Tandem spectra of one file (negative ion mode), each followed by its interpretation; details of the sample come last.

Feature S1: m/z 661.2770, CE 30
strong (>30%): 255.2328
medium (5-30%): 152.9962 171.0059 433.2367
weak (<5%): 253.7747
Formula candidates: C34H46O11P-, score 0.12. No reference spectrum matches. The spectrum may be mixed. It comes off at 10.6 min.

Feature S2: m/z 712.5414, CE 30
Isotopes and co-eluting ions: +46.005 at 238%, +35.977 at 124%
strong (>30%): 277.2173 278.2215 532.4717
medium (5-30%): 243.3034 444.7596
Tentatively the lipid HexCer 34:2;O3 (C40H75NO9, [M-H]-). This scan alone may not settle the call. It comes off at 10.7 min.
Peaks: m/z 532.4717 C34H62NO3-; m/z 277.2173 C18H29O2-

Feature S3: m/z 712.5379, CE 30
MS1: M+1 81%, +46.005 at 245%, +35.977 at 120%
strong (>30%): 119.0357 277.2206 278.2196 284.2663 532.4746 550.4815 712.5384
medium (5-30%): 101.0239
Tentatively the lipid HexCer 34:2;O3 (C40H75NO9, [M-H]-). This scan alone may not settle the call. It comes off at 10.6 min.
Peaks: m/z 712.5384 precursor; m/z 550.4815 C34H64NO4-; m/z 532.4746 C34H62NO3-; m/z 119.0357 C4H7O4-; m/z 101.0239 C4H5O3-

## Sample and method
Species: Ipomoea batatas
Acquired on: Shimadzu LCMS-9030
This injection: extract: 80% methanol; method: reversed-phase C18, negative mode, Shimadzu LCMS-9030 qTOF; material: leaves; strain: Blesbok; number: 1
Project: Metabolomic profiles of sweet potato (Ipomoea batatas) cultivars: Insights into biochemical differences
